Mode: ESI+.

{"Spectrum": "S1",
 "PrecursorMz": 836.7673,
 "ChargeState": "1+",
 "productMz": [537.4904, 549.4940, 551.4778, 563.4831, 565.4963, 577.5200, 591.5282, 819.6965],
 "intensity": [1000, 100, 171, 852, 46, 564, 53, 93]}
Ion formula probably C52H102NO6+. Elutes at 27.8 min.

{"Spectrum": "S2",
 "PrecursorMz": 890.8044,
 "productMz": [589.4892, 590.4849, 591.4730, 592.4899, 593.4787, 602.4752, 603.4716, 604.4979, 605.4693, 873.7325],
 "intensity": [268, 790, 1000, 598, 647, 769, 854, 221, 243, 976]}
Ion formula probably C56H106NO6+. What was isolated is the M+2 isotope of that ion. Elutes at 27.9 min.

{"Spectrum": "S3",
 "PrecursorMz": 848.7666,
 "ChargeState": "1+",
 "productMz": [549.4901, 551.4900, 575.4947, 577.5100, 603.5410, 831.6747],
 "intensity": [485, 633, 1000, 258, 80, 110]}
Composition C53H102NO6+; not identified further. This scan alone may not settle the call. Elutes at 27.9 min.

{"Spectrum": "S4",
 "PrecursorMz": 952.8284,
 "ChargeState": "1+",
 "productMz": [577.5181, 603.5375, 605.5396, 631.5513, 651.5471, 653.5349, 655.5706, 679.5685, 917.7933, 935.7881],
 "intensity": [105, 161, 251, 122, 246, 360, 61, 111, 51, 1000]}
Ion formula probably C61H110NO6+. This scan alone may not settle the call. Elutes at 27.9 min.

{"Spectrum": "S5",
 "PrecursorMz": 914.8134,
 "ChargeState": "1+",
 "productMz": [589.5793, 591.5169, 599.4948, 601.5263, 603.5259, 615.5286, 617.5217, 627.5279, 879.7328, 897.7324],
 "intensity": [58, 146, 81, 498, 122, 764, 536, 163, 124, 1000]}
Composition C58H108NO6+; not identified further. Elutes at 27.9 min.

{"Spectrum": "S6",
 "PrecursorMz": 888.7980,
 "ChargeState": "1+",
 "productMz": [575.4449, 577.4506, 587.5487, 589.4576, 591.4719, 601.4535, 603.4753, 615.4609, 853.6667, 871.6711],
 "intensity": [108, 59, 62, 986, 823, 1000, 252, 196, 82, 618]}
Ion formula probably C56H106NO6+. Much of the strong signal is not assigned to this ion. Elutes at 28.0 min.

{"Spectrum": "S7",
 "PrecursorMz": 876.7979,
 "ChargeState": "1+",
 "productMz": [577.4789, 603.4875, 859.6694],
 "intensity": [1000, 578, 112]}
Composition C55H106NO6+; not identified further. This scan alone may not settle the call. Elutes at 28.0 min.

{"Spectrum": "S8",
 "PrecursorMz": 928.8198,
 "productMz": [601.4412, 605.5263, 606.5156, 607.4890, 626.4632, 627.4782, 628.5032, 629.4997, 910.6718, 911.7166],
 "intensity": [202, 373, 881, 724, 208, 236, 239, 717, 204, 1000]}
Composition C59H108NO6+; not identified further. What was isolated is the M+2 isotope of that ion. Elutes at 28.0 min.

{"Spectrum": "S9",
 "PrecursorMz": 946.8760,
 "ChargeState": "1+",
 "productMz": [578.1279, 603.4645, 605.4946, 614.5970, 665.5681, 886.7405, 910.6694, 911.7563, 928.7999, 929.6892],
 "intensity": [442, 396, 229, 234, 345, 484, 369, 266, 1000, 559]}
Ion formula probably C60H116NO6+. Much of the strong signal is not assigned to this ion. Elutes at 28.1 min.

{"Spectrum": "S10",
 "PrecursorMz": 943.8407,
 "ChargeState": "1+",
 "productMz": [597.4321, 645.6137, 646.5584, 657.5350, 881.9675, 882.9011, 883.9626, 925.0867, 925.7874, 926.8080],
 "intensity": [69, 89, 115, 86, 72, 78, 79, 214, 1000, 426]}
Ion formula probably C59H111N2O6+. This ion alone may not settle the call. Elutes at 28.1 min.

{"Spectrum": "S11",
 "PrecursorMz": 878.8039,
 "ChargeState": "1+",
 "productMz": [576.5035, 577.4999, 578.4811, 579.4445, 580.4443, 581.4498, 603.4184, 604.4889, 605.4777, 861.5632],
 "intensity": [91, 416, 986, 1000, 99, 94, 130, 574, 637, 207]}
Ion formula probably C55H106NO6+. What was isolated is the M+2 isotope of that ion. Elutes at 28.1 min.

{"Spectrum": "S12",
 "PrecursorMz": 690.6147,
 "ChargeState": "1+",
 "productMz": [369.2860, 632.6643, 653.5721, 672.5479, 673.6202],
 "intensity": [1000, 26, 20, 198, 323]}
Ion formula probably C47H80NO2+. This scan alone may not settle the call. Much of the strong signal is not assigned to this ion. Elutes at 28.1 min.

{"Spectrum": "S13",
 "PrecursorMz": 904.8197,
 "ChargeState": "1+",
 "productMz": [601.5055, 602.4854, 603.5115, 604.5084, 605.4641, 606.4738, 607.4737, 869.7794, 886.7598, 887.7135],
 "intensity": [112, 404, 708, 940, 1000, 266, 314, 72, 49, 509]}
Ion formula probably C57H108NO6+. What was isolated is the M+2 isotope of that ion. Elutes at 28.2 min.

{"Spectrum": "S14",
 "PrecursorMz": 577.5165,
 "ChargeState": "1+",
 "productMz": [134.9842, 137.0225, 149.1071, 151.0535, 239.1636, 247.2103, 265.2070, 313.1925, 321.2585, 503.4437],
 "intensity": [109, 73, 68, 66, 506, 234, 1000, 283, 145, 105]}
Composition C37H69O4+; not identified further. This scan alone may not settle the call. Elutes at 28.2 min.

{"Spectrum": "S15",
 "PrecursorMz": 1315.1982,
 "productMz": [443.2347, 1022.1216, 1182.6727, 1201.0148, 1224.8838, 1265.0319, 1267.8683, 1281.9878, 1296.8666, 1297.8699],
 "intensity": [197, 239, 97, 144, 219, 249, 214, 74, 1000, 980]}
Composition C90H156NO4+; not identified further. This ion alone may not settle the call. Much of the strong signal is not assigned to this ion. Elutes at 28.3 min.

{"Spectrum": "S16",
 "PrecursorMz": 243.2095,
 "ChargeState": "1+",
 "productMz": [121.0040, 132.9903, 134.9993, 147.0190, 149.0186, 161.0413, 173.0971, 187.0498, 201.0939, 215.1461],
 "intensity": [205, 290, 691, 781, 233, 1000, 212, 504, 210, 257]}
Composition C18H27+; not identified further. This scan alone may not settle the call. Much of the strong signal is not assigned to this ion. Elutes at 28.4 min.

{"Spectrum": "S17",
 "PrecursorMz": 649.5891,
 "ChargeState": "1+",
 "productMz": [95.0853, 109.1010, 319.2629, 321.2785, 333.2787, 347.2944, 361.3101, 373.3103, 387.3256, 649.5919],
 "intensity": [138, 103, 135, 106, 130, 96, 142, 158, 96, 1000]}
Ion formula probably C45H77O2+. (p = 0.77). Elutes at 28.4 min.
Peaks: m/z 95.0853 C7H11+ | m/z 109.1010 C8H13+ | m/z 319.2629 C21H35O2+ | m/z 321.2785 C21H37O2+ | m/z 333.2787 C22H37O2+ | m/z 347.2944 C23H39O2+ | m/z 361.3101 C24H41O2+ | m/z 373.3103 C25H41O2+ | m/z 387.3256 C26H43O2+ | m/z 649.5919 precursor

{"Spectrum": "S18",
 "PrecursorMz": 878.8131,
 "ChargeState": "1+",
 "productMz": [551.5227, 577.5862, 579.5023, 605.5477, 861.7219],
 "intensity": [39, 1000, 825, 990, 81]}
Composition C55H108NO6+; not identified further. Elutes at 28.5 min.

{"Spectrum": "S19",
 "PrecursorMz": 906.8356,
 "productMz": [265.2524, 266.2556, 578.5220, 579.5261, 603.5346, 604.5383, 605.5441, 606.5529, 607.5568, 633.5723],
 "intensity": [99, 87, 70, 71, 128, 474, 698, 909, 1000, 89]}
Ion formula probably C57H110NO6+. What was isolated is the M+2 isotope of that ion. Elutes at 28.5 min.

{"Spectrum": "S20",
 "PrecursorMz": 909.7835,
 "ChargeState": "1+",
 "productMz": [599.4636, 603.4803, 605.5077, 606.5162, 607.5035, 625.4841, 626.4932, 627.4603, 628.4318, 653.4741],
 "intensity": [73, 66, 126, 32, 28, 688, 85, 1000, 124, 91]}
C57H106NaO6+; most likely C57H106O6 as [M+Na]+. No structure assigned. This scan alone may not settle the call. (p = 0.89). Elutes at 28.5 min.
Peaks: m/z 599.4636 C36H64NaO5+ | m/z 627.4603 C37H64NaO6+

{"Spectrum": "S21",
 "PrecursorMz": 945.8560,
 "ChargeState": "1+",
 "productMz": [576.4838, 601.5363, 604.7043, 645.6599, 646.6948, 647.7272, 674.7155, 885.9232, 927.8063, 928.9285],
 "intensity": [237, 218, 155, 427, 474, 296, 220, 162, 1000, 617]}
Composition C59H113N2O6+; not identified further. This ion alone may not settle the call. Elutes at 28.5 min.

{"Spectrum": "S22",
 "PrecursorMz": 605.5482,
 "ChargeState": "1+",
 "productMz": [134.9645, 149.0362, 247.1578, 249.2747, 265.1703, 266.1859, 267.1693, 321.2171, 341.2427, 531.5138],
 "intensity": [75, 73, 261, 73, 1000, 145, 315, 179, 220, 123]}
Composition C39H73O4+; not identified further. This scan alone may not settle the call. Much of the strong signal is not assigned to this ion. Elutes at 28.6 min.

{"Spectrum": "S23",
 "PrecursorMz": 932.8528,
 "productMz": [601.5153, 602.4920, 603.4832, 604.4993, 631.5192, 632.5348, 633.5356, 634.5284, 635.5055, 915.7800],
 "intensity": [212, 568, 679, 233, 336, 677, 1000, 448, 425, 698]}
Composition C59H112NO6+; not identified further. What was isolated is the M+2 isotope of that ion. Elutes at 28.6 min.

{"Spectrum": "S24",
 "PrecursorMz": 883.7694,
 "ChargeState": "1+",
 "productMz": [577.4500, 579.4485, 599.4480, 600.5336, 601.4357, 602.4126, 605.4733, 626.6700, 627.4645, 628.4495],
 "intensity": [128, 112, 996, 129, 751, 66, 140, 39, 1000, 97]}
Composition C55H104NaO6+; not identified further. This scan alone may not settle the call. Much of the strong signal is not assigned to this ion. Elutes at 28.6 min.

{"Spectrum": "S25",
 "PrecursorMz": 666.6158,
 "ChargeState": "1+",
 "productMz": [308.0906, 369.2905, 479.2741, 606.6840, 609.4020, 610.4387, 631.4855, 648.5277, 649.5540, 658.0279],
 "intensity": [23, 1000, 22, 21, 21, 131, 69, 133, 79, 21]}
Composition C45H80NO2+; not identified further. This scan alone may not settle the call. Much of the strong signal is not assigned to this ion. Elutes at 28.6 min.

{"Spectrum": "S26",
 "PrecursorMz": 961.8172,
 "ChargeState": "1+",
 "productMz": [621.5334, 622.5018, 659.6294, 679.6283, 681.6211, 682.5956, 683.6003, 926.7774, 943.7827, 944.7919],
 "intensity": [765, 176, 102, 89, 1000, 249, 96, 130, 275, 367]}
Composition C61H110NaO6+; not identified further. This scan alone may not settle the call. Elutes at 28.7 min.

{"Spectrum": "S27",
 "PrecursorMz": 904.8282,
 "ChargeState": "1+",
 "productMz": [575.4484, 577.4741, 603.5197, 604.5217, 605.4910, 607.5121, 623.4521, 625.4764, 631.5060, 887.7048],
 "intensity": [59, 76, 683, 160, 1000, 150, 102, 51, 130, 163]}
Ion formula probably C57H110NO6+. Much of the strong signal is not assigned to this ion. Elutes at 28.8 min.

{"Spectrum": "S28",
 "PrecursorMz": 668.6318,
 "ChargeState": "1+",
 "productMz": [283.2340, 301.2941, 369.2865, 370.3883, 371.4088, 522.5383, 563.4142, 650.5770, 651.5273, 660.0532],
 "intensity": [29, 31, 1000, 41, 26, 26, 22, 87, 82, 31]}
Ion formula probably C45H82NO2+. This scan alone may not settle the call. Much of the strong signal is not assigned to this ion. Elutes at 28.9 min.

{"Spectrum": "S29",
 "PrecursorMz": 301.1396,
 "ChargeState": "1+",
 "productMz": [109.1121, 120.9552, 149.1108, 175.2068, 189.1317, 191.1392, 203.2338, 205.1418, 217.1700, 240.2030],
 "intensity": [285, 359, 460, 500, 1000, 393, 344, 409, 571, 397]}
Composition C16H22NaO4+; not identified further. This scan alone may not settle the call. Much of the strong signal is not assigned to this ion. Elutes at 28.9 min.

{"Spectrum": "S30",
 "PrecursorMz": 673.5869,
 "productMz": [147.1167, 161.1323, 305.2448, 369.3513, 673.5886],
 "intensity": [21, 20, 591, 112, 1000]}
C45H78NaO2+; most likely C45H78O2 as [M+Na]+. No structure assigned. Class: Steroids and steroid derivatives. (p = 0.81). Elutes at 28.9 min.
Peaks: m/z 305.2448 C18H34NaO2+ | m/z 369.3513 C27H45+ | m/z 673.5886 precursor

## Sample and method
Source: Homo sapiens
Instrument: LTQ Velos ETD
Study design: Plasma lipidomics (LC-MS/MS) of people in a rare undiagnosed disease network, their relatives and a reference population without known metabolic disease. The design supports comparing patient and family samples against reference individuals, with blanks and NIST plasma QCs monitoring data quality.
Material: blood plasma
Clinical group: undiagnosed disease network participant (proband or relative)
Method: LC-MS/MS lipidomics positive mode
Study: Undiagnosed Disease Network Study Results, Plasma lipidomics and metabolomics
